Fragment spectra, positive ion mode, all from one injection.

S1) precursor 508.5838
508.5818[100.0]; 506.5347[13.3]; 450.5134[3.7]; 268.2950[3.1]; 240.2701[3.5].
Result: Ion formula probably C35H74N+. A better scan would help confirm this. Retention 10.2 min.

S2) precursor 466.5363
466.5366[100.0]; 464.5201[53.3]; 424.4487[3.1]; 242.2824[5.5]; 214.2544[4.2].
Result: Ion formula C32H68N+; adduct and structure open. Retention 10.3 min.

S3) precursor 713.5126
711.4383[15.6]; 589.5037[7.0]; 588.5093[46.0]; 587.5042[99.5] [C38H67O4+]; 576.5032[7.0]; 575.5067[100.0] [C37H67O4+]; 574.4974[6.7]; 573.4934[10.5]; 335.2590[6.4] [C21H35O3+]; 327.2874[7.9] [C20H39O3+]; 313.2745[8.6] [C19H37O3+]; 261.2203[8.7] [C18H29O+]; 239.2398[5.4]; 183.0402[16.6]; 135.1171[4.9] [C10H15+]; 121.1014[8.0] [C9H13+]; 109.1022[9.8] [C8H13+]; 95.0872[5.2].
Result: Likely formula C40H73O8P ([M+H]+, ion C40H74O8P+). Class: Glycerophospholipids. A better scan would help confirm this. Estimated probability 0.90. Retention 10.2 min.
Chance of each structure for C40H73O8P [M+H]+: CCC=CCC=CCC=CCCCCCCCC(=O)OC(COC(=O)CCCCCCCCCCCCCCCC)COP(=O)(O)OCC: 39%; not listed: 61%

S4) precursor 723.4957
723.4953[86.6] [C39H73NaO8P+ (precursor)]; 721.4781[7.6]; 615.4951[4.0]; 600.5082[5.1]; 599.5014[14.8] [C37H68NaO4+]; 598.4908[27.3]; 597.4879[67.4]; 596.4775[5.3]; 595.4722[12.0]; 577.5121[4.3]; 576.5088[15.7]; 575.5045[34.5]; 468.2589[3.5]; 467.2547[11.8] [C23H41NaO6P+]; 443.2561[4.4]; 263.2364[3.6]; 167.0072[7.3] [C2H9NaO5P+]; 148.9975[100.0] [C2H7NaO4P+].
Result: [M+Na]+ of C39H73O8P; a weak lead is CCCCCC=CCC=CCCCCCCCC(=O)OCC(COP(=O)(O)OCC)OC(=O)CCCCCCCCCCCCCCC or something close to it. Class: Glycerophospholipids. Estimated probability 0.53. Retention 9.3 min.
Chance of each structure for C39H73O8P [M+Na]+: 1-palmitoyl-2-linoleoyl-glycero-3-phosphoethanol, CCCCCC=CCC=CCCCCCCCC(=O)OC(COC(=O)CCCCCCCCCCCCCCC)COP(=O)(O)OCC: 30%; CCCCCC=CCC=CCCCCCCCC(=O)OCC(COP(=O)(O)OCC)OC(=O)CCCCCCCCCCCCCCC: 20%; CCCCCC=CCC=CCCCCCCCC(=O)OC(COC(=O)C(C)CCCCCCCCCCCCC)COP(=O)(O)OCC: 4%; not listed: 46%

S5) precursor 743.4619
743.4623[53.2] [C41H69NaO8P+ (precursor)]; 621.4861[37.8] [C39H66NaO4+]; 620.4763[16.0] [C39H65NaO4+•]; 619.4713[23.8] [C39H64NaO4+]; 618.4629[17.0]; 617.4576[35.4]; 614.5201[24.3]; 599.5088[31.8]; 597.4965[14.0]; 595.4689[19.6]; 576.5104[23.5]; 575.5056[100.0] [C37H67O4+]; 467.2506[18.2] [C23H41NaO6P+]; 465.2386[23.1]; 313.2740[16.0] [C19H37O3+]; 184.0718[16.4]; 167.0097[15.4]; 148.9972[86.9] [C2H7NaO4P+].
Result: Likely formula C41H69O8P ([M+Na]+, ion C41H69NaO8P+). Class: Glycerophospholipids. Estimated probability 0.90. Retention 9.6 min.
Chance of each structure for C41H69O8P [M+Na]+: CCC=CCC=CCC=CCCCCCCCC(=O)OCC(COP(=O)(O)OCC)OC(=O)CCCCCCCC=CCC=CCC=CCC: 18%; CCC=CCC=CCC=CCCCCCCCCCC(=O)OC(COC(=O)CCCCCC=CCC=CCC=CCC)COP(=O)(O)OCC: 15%; not listed: 67%

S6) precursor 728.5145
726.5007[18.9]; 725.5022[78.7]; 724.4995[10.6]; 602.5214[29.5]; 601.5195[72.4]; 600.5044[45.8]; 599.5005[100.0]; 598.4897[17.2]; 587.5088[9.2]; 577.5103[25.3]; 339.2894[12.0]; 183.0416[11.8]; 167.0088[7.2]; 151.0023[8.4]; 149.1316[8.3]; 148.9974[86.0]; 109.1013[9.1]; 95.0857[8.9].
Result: Fragments with one fitting formula: 109.1013 C8H13+, 95.0857 C7H11+. Retention 9.8 min.

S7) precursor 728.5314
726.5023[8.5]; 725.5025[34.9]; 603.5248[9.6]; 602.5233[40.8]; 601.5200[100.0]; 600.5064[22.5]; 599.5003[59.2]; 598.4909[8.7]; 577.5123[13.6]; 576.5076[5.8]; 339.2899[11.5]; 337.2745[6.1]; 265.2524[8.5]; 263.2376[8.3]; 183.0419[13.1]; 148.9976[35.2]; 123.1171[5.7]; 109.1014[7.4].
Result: Fragments with one fitting formula: 123.1171 C9H15+, 109.1014 C8H13+. Retention 10.1 min.

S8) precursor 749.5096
749.5096[49.2] [C41H75NaO8P+ (precursor)]; 747.4908[41.6]; 746.4808[22.7]; 625.5188[19.7] [C39H70NaO4+]; 624.5042[24.8]; 623.5013[42.8]; 622.4885[14.4]; 621.4856[27.7]; 601.5240[15.0]; 599.5002[10.2]; 576.5087[46.8]; 575.5052[100.0] [C37H67O4+]; 389.2479[11.2] [C27H33O2+]; 337.2749[10.7] [C21H37O3+]; 313.2754[15.7] [C19H37O3+]; 183.0431[13.6]; 148.9975[87.3] [C2H7NaO4P+]; 117.0920[9.7] [C6H13O2+].
Result: [M+Na]+ of C41H75O8P; probably CCCCCC=CCC=CCCCCCCCC(=O)OC(COC(=O)CCCCCCCC=CCCCCCCCC)COP(=O)(O)OCC or a near isomer. A better scan would help confirm this. Estimated probability 0.75. Retention 9.9 min.
Chance of each structure for C41H75O8P [M+Na]+: CCCCCC=CCC=CCCCCCCCC(=O)OC(COC(=O)CCCCCCCC=CCCCCCCCC)COP(=O)(O)OCC: 40%; CCCCCC=CCC=CCCCCCCCCCC(=O)OC(COC(=O)CCCCCCCC=CCCCCCC)COP(=O)(O)OCC: 6%; not listed: 54%

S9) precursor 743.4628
743.4658[56.7] [C41H69NaO8P+ (precursor)]; 621.4924[39.5]; 619.4636[29.9]; 618.4611[20.5]; 617.4536[42.2]; 614.5275[57.9]; 613.5193[15.0] [C40H69O4+]; 601.5134[16.1]; 600.5101[38.8]; 599.5045[54.5]; 597.4949[19.5]; 576.5100[23.9]; 575.5040[100.0]; 573.4998[16.5] [C39H66NaO+]; 465.2465[17.1]; 184.0739[20.3] [C9H12O4+•]; 148.9973[96.4] [C2H7NaO4P+]; 121.1012[23.6] [C9H13+].
Result: Likely formula C41H69O8P ([M+Na]+, ion C41H69NaO8P+). Class: Glycerophospholipids. Estimated probability 0.88. Retention 9.3 min.
Chance of each structure for C41H69O8P [M+Na]+: CCC=CCC=CCC=CCCCCCCCC(=O)OCC(COP(=O)(O)OCC)OC(=O)CCCCCCCC=CCC=CCC=CCC: 18%; CCC=CCC=CCC=CCCCCCCCCCC(=O)OC(COC(=O)CCCCCC=CCC=CCC=CCC)COP(=O)(O)OCC: 15%; not listed: 67%

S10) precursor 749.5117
749.5098[61.2] [C41H75NaO8P+ (precursor)]; 747.4916[44.0]; 746.4803[17.7]; 625.5148[18.4] [C39H70NaO4+]; 624.5065[22.8]; 623.5039[56.6]; 622.4883[13.4]; 621.4902[24.2]; 601.5195[18.3]; 599.4994[9.4]; 577.5090[11.4]; 576.5071[55.1]; 575.5051[100.0] [C37H67O4+]; 337.2772[8.8]; 313.2731[14.0] [C19H37O3+]; 183.0428[12.0]; 167.0053[10.0]; 148.9974[89.9] [C2H7NaO4P+].
Result: Likely formula C41H75O8P ([M+Na]+, ion C41H75NaO8P+). A better scan would help confirm this. Estimated probability 0.81. Retention 10.1 min.
Chance of each structure for C41H75O8P [M+Na]+: CCCCCC=CCC=CCCCCCCCC(=O)OC(COC(=O)CCCCCCCC=CCCCCCCCC)COP(=O)(O)OCC: 30%; CCCCCC=CCC=CCC=CCCCCCCC(=O)OC(COC(=O)CCCCCCCCCCCCCCC)COP(=O)(O)OCC: 7%; not listed: 63%

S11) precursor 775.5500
737.5024[14.0]; 679.4642[16.1]; 648.5904[20.2]; 621.4246[18.4]; 588.5081[20.0]; 587.5040[46.5] [C38H67O4+]; 576.5070[43.7]; 575.5059[100.0] [C37H67O4+]; 563.3768[18.5]; 505.3337[14.2]; 447.2909[24.9]; 389.2529[29.6] [C20H37O7+]; 315.2394[13.7]; 183.0417[12.6]; 175.1337[22.0] [C9H19O3+]; 157.1036[17.2]; 117.0910[25.0] [C6H13O2+]; 115.0769[11.9].
Result: Likely formula C42H79O10P ([M+H]+, ion C42H80O10P+). A better scan would help confirm this. Estimated probability 0.70. Retention 10.2 min.

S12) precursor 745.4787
745.4775[83.7] [C41H71NaO8P+ (precursor)]; 743.4652[41.1]; 623.5086[7.0]; 622.4881[8.1]; 621.4860[39.8] [C39H66NaO4+]; 620.4770[6.9]; 619.4650[14.9]; 618.4624[9.1]; 617.4541[19.7]; 599.5097[21.7]; 576.5043[25.9]; 575.5036[69.7]; 573.4871[9.1]; 467.2536[9.4]; 465.2357[9.8] [C23H39NaO6P+]; 184.0752[13.3]; 183.0433[8.6]; 148.9975[100.0] [C2H7NaO4P+].
Result: Likely formula C41H71O8P ([M+Na]+, ion C41H71NaO8P+). Class: Glycerophospholipids. A better scan would help confirm this. Estimated probability 0.83. Retention 9.4 min.
Chance of each structure for C41H71O8P [M+Na]+: CCC=CCC=CCC=CCCCCCCCC(=O)OC(COC(=O)CCCCCCCC=CCC=CCCCCC)COP(=O)(O)OCC: 30%; not listed: 70%

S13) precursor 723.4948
723.4941[73.7] [C39H73NaO8P+ (precursor)]; 721.4785[5.1]; 602.5241[6.0]; 601.5198[29.6] [C37H70NaO4+]; 599.5001[12.9] [C37H68NaO4+]; 598.4896[25.2]; 597.4868[64.6]; 596.4756[3.8]; 595.4711[9.7]; 577.5111[3.7]; 576.5087[15.5]; 575.5043[31.3]; 467.2550[10.9] [C23H41NaO6P+]; 443.2541[4.4]; 263.2373[5.1] [C18H31O+]; 167.0077[8.3] [C2H9NaO5P+]; 148.9975[100.0] [C2H7NaO4P+]; 95.0852[4.0] [C7H11+].
Result: [M+Na]+ of C39H73O8P; a weak lead is CCCCCC=CCC=CCCCCCCCC(=O)OCC(COP(=O)(O)OCC)OC(=O)CCCCCCCCCCCCCCC or something close to it. Class: Glycerophospholipids. Estimated probability 0.53. Retention 10.3 min.
Chance of each structure for C39H73O8P [M+Na]+: 1-palmitoyl-2-linoleoyl-glycero-3-phosphoethanol, CCCCCC=CCC=CCCCCCCCC(=O)OC(COC(=O)CCCCCCCCCCCCCCC)COP(=O)(O)OCC: 30%; CCCCCC=CCC=CCCCCCCCC(=O)OCC(COP(=O)(O)OCC)OC(=O)CCCCCCCCCCCCCCC: 20%; CCCCCC=CCC=CCCCCCCCC(=O)OC(COC(=O)C(C)CCCCCCCCCCCCC)COP(=O)(O)OCC: 4%; not listed: 46%

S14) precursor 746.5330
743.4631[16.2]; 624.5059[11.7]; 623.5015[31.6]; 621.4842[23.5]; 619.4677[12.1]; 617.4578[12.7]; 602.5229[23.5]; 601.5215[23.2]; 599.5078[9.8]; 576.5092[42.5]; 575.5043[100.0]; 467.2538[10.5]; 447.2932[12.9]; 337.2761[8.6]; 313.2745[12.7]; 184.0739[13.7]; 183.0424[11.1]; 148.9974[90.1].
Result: No confident match or formula. Retention 10.0 min.

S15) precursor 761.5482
578.5160[1.4]; 577.5108[8.3]; 576.5073[40.7]; 575.5049[100.0] [C37H67O4+]; 574.4952[2.0]; 573.4896[4.9] [C37H65O4+]; 421.2740[1.4]; 337.2758[2.6]; 313.2751[4.4] [C19H37O3+]; 263.2374[4.0]; 239.2372[4.1] [C16H31O+]; 185.0770[2.1]; 184.0736[17.8] [C9H12O4+•]; 183.0416[4.6]; 137.1319[1.4]; 123.1160[2.1]; 109.1010[2.3]; 95.0864[1.3].
Result: Ion formula probably C45H78O7P+. This ion alone may not settle the call. Estimated probability 0.55. Retention 9.9 min.

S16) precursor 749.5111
749.5105[68.2] [C41H75NaO8P+ (precursor)]; 747.4934[17.9]; 746.4813[10.2]; 625.5142[11.3] [C39H70NaO4+]; 624.5033[26.7]; 623.5031[52.7]; 622.4928[6.9]; 621.4869[10.8]; 602.5270[10.5]; 601.5217[22.4] [C39H69O4+]; 599.5033[6.7]; 577.5082[6.1]; 576.5065[22.2]; 575.5037[46.5]; 467.2531[9.6]; 183.0427[6.1]; 167.0072[9.4] [C2H9NaO5P+]; 148.9973[100.0] [C2H7NaO4P+].
Result: Likely formula C41H75O8P ([M+Na]+, ion C41H75NaO8P+). Estimated probability 0.92. Retention 10.3 min.
Chance of each structure for C41H75O8P [M+Na]+: CCCCCC=CCC=CCCCCCCCC(=O)OC(COC(=O)CCCCCCCC=CCCCCCCCC)COP(=O)(O)OCC: 30%; CCCCCC=CCC=CCC=CCCCCCCC(=O)OC(COC(=O)CCCCCCCCCCCCCCC)COP(=O)(O)OCC: 9%; not listed: 61%

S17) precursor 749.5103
749.5087[48.8] [C41H75NaO8P+ (precursor)]; 747.4926[30.0]; 746.4813[14.0]; 625.5145[9.3]; 624.5092[22.2]; 623.5024[40.7]; 622.4933[9.5]; 621.4835[27.6]; 601.5226[18.4] [C39H69O4+]; 599.5073[9.8] [C39H67O4+]; 577.5107[11.8]; 576.5108[42.2]; 575.5052[82.8] [C37H67O4+]; 467.2553[8.9]; 313.2741[13.2] [C19H37O3+]; 183.0420[19.1]; 167.0078[10.3] [C2H9NaO5P+]; 148.9973[100.0] [C2H7NaO4P+].
Result: Likely formula C41H75O8P ([M+Na]+, ion C41H75NaO8P+). A better scan would help confirm this. Estimated probability 0.84. Retention 10.1 min.
Chance of each structure for C41H75O8P [M+Na]+: CCCCCC=CCC=CCCCCCCCC(=O)OC(COC(=O)CCCCCCCC=CCCCCCCCC)COP(=O)(O)OCC: 30%; CCCCCC=CCC=CCC=CCCCCCCC(=O)OC(COC(=O)CCCCCCCCCCCCCCC)COP(=O)(O)OCC: 7%; not listed: 63%

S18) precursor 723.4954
723.4959[82.0] [C39H73NaO8P+ (precursor)]; 721.4798[7.1]; 615.4985[3.6]; 601.5197[3.4]; 600.5082[3.7]; 599.5024[16.2] [C37H68NaO4+]; 598.4896[26.4]; 597.4875[64.7]; 596.4754[5.2]; 595.4735[12.1]; 577.5118[5.8]; 576.5092[16.3]; 575.5054[33.6] [C37H67O4+]; 467.2563[10.8] [C23H41NaO6P+]; 443.2559[4.5]; 167.0082[7.8] [C2H9NaO5P+]; 148.9975[100.0] [C2H7NaO4P+]; 95.0864[3.2].
Result: [M+Na]+ of C39H73O8P; a weak lead is CCCCCC=CCC=CCCCCCCCC(=O)OCC(COP(=O)(O)OCC)OC(=O)CCCCCCCCCCCCCCC or something close to it. Class: Glycerophospholipids. Estimated probability 0.53. Retention 9.3 min.
Chance of each structure for C39H73O8P [M+Na]+: 1-palmitoyl-2-linoleoyl-glycero-3-phosphoethanol, CCCCCC=CCC=CCCCCCCCC(=O)OC(COC(=O)CCCCCCCCCCCCCCC)COP(=O)(O)OCC: 30%; CCCCCC=CCC=CCCCCCCCC(=O)OCC(COP(=O)(O)OCC)OC(=O)CCCCCCCCCCCCCCC: 20%; CCCCCC=CCC=CCCCCCCCC(=O)OC(COC(=O)C(C)CCCCCCCCCCCCC)COP(=O)(O)OCC: 4%; not listed: 46%

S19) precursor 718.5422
623.5004[7.0] [C34H72O7P+]; 598.4919[5.5]; 597.4865[53.7] [C32H70O7P+]; 596.4785[7.6] [C35H67NO4P+]; 595.4713[25.3] [C32H68O7P+]; 589.5112[14.2]; 577.5109[5.9]; 576.5073[30.1]; 575.5041[100.0] [C37H67O4+]; 574.4918[8.1] [C33H69NO4P+]; 573.4862[9.4] [C37H65O4+]; 467.2519[8.4]; 263.2376[6.4] [C18H31O+]; 239.2400[6.1]; 183.0435[8.0]; 167.0077[6.5]; 148.9977[70.2]; 95.0855[5.5] [C7H11+].
Result: [M+NH4]+ of C39H73O8P; a weak lead is 1-palmitoyl-2-linoleoyl-glycero-3-phosphoethanol, CCCCCC=CCC=CCCCCCCCC(=O)OC(COC(=O)CCCCCCCCCCCCCCC)COP(=O)(O)OCC or something close to it. Class: Glycerophospholipids. Estimated probability 0.68. Retention 9.2 min.
Chance of each structure for C39H73O8P [M+NH4]+: 1-palmitoyl-2-linoleoyl-glycero-3-phosphoethanol, CCCCCC=CCC=CCCCCCCCC(=O)OC(COC(=O)CCCCCCCCCCCCCCC)COP(=O)(O)OCC: 68%; CCCCCC=CCC=CCCCCCCCC(=O)OCC(COP(=O)(O)OCC)OC(=O)CCCCCCCCCCCCCCC: 8%; not listed: 24%

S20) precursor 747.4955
747.4991[49.5] [C41H73NaO8P+ (precursor)]; 745.4788[97.2]; 744.4698[11.3]; 625.5192[8.6] [C39H70NaO4+]; 624.4994[9.9]; 623.5013[26.5] [C39H68NaO4+]; 622.4855[17.0]; 621.4871[31.0]; 619.4676[24.8]; 599.5021[23.1]; 577.5161[11.9]; 576.5064[26.1]; 575.5037[97.5]; 465.2419[8.8] [C25H38O6P+]; 337.2744[12.9] [C21H37O3+]; 313.2738[11.5] [C19H37O3+]; 167.0067[14.7]; 148.9976[100.0] [C2H7NaO4P+].
Result: [M+Na]+ of C41H73O8P; a weak lead is CCCCCC=CCC=CCCCCCCCC(=O)OCC(COP(=O)(O)OCC)OC(=O)CCCCCCCC=CCC=CCCCCC or something close to it. Estimated probability 0.51. Retention 9.6 min.
Chance of each structure for C41H73O8P [M+Na]+: CCCCCC=CCC=CCCCCCCCC(=O)OCC(COP(=O)(O)OCC)OC(=O)CCCCCCCC=CCC=CCCCCC: 25%; not listed: 75%

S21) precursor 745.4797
745.4781[95.3] [C41H71NaO8P+ (precursor)]; 743.4581[41.7]; 623.5049[15.4] [C39H68NaO4+]; 622.4885[16.1]; 621.4842[35.1] [C39H66NaO4+]; 619.4637[15.5]; 618.4601[11.7]; 617.4561[30.3]; 600.5148[12.8] [C39H68O4+•]; 599.5063[30.7] [C39H67O4+]; 597.4948[12.4]; 576.5114[40.2]; 575.5057[82.4] [C37H67O4+]; 465.2437[12.0]; 313.2758[13.1]; 184.0738[14.6] [C9H12O4+•]; 167.0030[12.5]; 148.9975[100.0] [C2H7NaO4P+].
Result: Ion formula probably C41H71NaO8P+. A better scan would help confirm this. Estimated probability 0.71. Retention 9.4 min.
Chance of each structure for C41H71O8P [M+Na]+: CCC=CCC=CCC=CCCCCCCCC(=O)OC(COC(=O)CCCCCCCC=CCC=CCCCCC)COP(=O)(O)OCC: 26%; not listed: 74%

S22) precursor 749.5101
749.5085[48.1] [C41H75NaO8P+ (precursor)]; 747.4927[47.1]; 746.4805[17.0]; 625.5174[14.9] [C39H70NaO4+]; 624.5041[17.8]; 623.5032[49.0]; 622.4903[11.7]; 621.4886[27.0]; 601.5201[15.6]; 599.5032[13.5]; 577.5124[13.0]; 576.5082[53.2]; 575.5046[97.9]; 467.2547[9.7]; 337.2712[11.0]; 313.2746[16.8] [C19H37O3+]; 183.0435[12.7]; 148.9973[100.0] [C2H7NaO4P+].
Result: [M+Na]+ of C41H75O8P; probably CCCCCC=CCC=CCCCCCCCC(=O)OC(COC(=O)CCCCCCCC=CCCCCCCCC)COP(=O)(O)OCC or a near isomer. A better scan would help confirm this. Estimated probability 0.75. Retention 10.0 min.
Chance of each structure for C41H75O8P [M+Na]+: CCCCCC=CCC=CCCCCCCCC(=O)OC(COC(=O)CCCCCCCC=CCCCCCCCC)COP(=O)(O)OCC: 40%; CCCCCC=CCC=CCCCCCCCCCC(=O)OC(COC(=O)CCCCCCCC=CCCCCCC)COP(=O)(O)OCC: 6%; not listed: 54%

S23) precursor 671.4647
671.4629[15.9] [C37H68O8P+ (precursor)]; 576.5104[29.9]; 575.5056[100.0] [C37H67O4+]; 574.4937[14.6]; 573.4922[35.2]; 550.4944[11.0]; 549.4890[84.7] [C35H65O4+]; 337.2764[6.1]; 313.2746[13.8] [C19H37O3+]; 263.2389[6.5]; 261.2234[7.6]; 239.2352[16.1]; 183.0376[6.3]; 155.0096[6.9] [C3H8O5P+]; 135.1167[7.1] [C10H15+]; 123.1172[5.6] [C9H15+]; 109.1013[6.8] [C8H13+]; 95.0853[5.7] [C7H11+].
Result: Likely formula C37H67O8P ([M+H]+, ion C37H68O8P+). Class: Glycerophospholipids. Estimated probability 0.88. Retention 9.3 min.

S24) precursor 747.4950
747.4952[48.4] [C41H73NaO8P+ (precursor)]; 745.4763[78.5]; 744.4659[14.4]; 625.5185[9.0] [C39H70NaO4+]; 623.4990[24.6] [C39H68NaO4+]; 622.4875[14.9]; 621.4860[28.3]; 619.4673[15.9]; 618.4539[11.9]; 601.5155[12.8]; 599.5040[9.9]; 577.5161[10.5]; 576.5084[42.5]; 575.5065[100.0] [C37H67O4+]; 465.2369[11.0]; 313.2761[9.6]; 183.0415[11.3]; 148.9986[82.7].
Result: Ion formula probably C41H73NaO8P+. A better scan would help confirm this. Estimated probability 0.69. Retention 9.6 min.
Chance of each structure for C41H73O8P [M+Na]+: CCCCCC=CCC=CCCCCCCCC(=O)OCC(COP(=O)(O)OCC)OC(=O)CCCCCCCC=CCC=CCCCCC: 16%; CCCCCC=CCC=CCC=CCC=CCCCC(=O)OC(COC(=O)CCCCCCCCCCCCCCC)COP(=O)(O)OCC: 7%; CCCCC=CCC=CCCCCCCCC(=O)OCC(COP(=O)(O)OCC)OC(=O)CCCCCCCC=CCC=CCCCCCC: 5%; not listed: 72%

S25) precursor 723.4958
723.4951[77.6] [C39H73NaO8P+ (precursor)]; 721.4811[3.8]; 615.4974[3.8]; 601.5196[3.8]; 599.5016[11.9] [C37H68NaO4+]; 598.4901[25.8]; 597.4877[62.3]; 596.4770[3.3]; 595.4743[6.3]; 577.5118[3.9]; 576.5074[14.5]; 575.5051[33.6] [C37H67O4+]; 467.2550[10.1] [C23H41NaO6P+]; 443.2535[4.9]; 263.2383[3.2]; 239.2376[3.3]; 167.0090[8.3] [C2H9NaO5P+]; 148.9975[100.0] [C2H7NaO4P+].
Result: [M+Na]+ of C39H73O8P; a weak lead is CCCCCC=CCC=CCCCCCCCC(=O)OCC(COP(=O)(O)OCC)OC(=O)CCCCCCCCCCCCCCC or something close to it. Class: Glycerophospholipids. Estimated probability 0.53. Retention 9.8 min.
Chance of each structure for C39H73O8P [M+Na]+: 1-palmitoyl-2-linoleoyl-glycero-3-phosphoethanol, CCCCCC=CCC=CCCCCCCCC(=O)OC(COC(=O)CCCCCCCCCCCCCCC)COP(=O)(O)OCC: 30%; CCCCCC=CCC=CCCCCCCCC(=O)OCC(COP(=O)(O)OCC)OC(=O)CCCCCCCCCCCCCCC: 20%; CCCCCC=CCC=CCCCCCCCC(=O)OC(COC(=O)C(C)CCCCCCCCCCCCC)COP(=O)(O)OCC: 4%; not listed: 46%

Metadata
Source given for the study: food metagenome
MS platform: maXis
Sample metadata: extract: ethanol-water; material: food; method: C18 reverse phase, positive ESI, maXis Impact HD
Study: GFOP - Food - Plate1-26;28
